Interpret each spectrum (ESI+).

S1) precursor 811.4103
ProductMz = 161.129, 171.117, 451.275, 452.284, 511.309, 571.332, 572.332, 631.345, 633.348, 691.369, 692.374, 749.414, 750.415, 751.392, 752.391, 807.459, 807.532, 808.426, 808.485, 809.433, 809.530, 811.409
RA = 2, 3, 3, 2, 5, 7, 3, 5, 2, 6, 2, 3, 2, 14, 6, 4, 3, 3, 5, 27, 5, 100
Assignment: Tentative composition C41H63O16+. A better scan would help confirm this. Retention time: 6.5 min.

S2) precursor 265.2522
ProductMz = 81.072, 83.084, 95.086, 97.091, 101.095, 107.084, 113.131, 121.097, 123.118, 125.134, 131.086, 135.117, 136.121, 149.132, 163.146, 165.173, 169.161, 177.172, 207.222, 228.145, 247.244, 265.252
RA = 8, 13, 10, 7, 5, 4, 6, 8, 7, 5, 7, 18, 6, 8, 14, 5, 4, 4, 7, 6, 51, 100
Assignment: The ion is C18H33O+. Retention time: 6.5 min.

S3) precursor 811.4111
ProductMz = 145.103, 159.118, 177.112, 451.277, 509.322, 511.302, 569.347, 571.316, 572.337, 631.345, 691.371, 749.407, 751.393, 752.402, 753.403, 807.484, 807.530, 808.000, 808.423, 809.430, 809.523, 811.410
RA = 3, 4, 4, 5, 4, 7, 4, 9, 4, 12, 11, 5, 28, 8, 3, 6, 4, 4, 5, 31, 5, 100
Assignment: Tentative composition C39H64NaO16+. A better scan would help confirm this. Retention time: 6.5 min.
Assigned peaks: m/z 159.118 C12H15+; m/z 509.322 C30H46NaO5+; m/z 511.302 C29H44NaO6+; m/z 569.347 C32H50NaO7+; m/z 631.345 C33H52NaO10+; m/z 691.371 C37H55O12+; m/z 749.407 C38H62NaO13+ (loss of CH2O3); m/z 751.393 C39H59O14+ (loss of H5NaO2); m/z 811.410 precursor

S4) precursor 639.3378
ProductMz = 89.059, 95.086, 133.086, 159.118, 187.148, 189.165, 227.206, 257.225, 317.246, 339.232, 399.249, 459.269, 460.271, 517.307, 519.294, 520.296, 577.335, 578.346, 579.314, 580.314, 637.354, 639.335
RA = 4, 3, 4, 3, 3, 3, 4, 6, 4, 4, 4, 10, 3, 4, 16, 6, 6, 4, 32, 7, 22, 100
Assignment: Tentative composition C31H52NaO12+. A better scan would help confirm this. Retention time: 6.5 min.
Assigned peaks: m/z 89.059 C4H9O2+; m/z 95.086 C7H11+; m/z 133.086 C6H13O3+; m/z 187.148 C14H19+; m/z 257.225 C19H29+; m/z 339.232 C23H31O2+; m/z 399.249 C23H36NaO4+; m/z 459.269 C25H40NaO6+; m/z 577.335 C30H50NaO9+ (loss of CH2O3); m/z 579.314 C29H48NaO10+ (loss of C2H4O2); m/z 639.335 precursor

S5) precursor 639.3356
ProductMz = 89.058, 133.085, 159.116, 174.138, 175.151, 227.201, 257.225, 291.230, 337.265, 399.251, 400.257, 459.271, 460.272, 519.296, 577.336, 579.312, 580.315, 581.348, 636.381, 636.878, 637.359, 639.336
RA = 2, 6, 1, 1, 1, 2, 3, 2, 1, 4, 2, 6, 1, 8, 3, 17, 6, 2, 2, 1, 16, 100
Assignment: Tentative composition C31H52NaO12+. A better scan would help confirm this. Retention time: 6.5 min.
Assigned peaks: m/z 133.085 C6H13O3+; m/z 159.116 C12H15+; m/z 227.201 C14H27O2+; m/z 399.251 C23H36NaO4+; m/z 459.271 C25H40NaO6+; m/z 519.296 C29H43O8+; m/z 577.336 C30H50NaO9+ (loss of CH2O3); m/z 579.312 C29H48NaO10+ (loss of C2H4O2); m/z 639.336 precursor

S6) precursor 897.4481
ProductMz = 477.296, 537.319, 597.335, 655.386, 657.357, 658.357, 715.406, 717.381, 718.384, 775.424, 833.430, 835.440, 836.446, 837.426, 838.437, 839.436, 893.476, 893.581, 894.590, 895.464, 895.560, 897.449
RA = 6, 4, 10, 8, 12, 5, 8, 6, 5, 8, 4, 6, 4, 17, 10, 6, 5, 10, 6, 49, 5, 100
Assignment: Tentative composition C43H70NaO18+. A better scan would help confirm this. Retention time: 6.5 min.
Assigned peaks: m/z 477.296 C29H42NaO4+; m/z 537.319 C31H46NaO6+; m/z 657.357 C35H54NaO10+; m/z 658.357 C33H54O13+•; m/z 717.381 C37H58NaO12+; m/z 718.384 C37H59NaO12+•; m/z 833.430 C42H66NaO15+ (loss of CH2O2 + H2O); m/z 835.440 C42H68NaO15+ (loss of CH2O3); m/z 838.437 C43H66O16+•; m/z 897.449 precursor

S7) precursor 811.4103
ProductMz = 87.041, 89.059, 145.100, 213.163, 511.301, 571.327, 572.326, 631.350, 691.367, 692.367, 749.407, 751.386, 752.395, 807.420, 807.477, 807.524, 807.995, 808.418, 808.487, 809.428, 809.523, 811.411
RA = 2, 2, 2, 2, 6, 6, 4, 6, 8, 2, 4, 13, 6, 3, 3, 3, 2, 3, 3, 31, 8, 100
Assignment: Tentative composition C41H63O16+. A better scan would help confirm this. Retention time: 6.5 min.

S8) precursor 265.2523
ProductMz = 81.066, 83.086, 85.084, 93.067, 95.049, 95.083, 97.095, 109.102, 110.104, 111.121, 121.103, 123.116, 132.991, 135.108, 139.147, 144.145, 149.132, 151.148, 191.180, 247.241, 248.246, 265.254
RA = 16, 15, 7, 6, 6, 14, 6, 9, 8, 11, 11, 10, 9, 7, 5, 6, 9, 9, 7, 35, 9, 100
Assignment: The ion is C18H33O+. Retention time: 6.5 min.

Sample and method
Species: Homo sapiens
Acquired on: maXis impact HD
This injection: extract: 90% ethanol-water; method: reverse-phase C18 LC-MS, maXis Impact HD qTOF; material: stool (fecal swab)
Dataset: American Gut Phase 1 - Metabolomics
Repository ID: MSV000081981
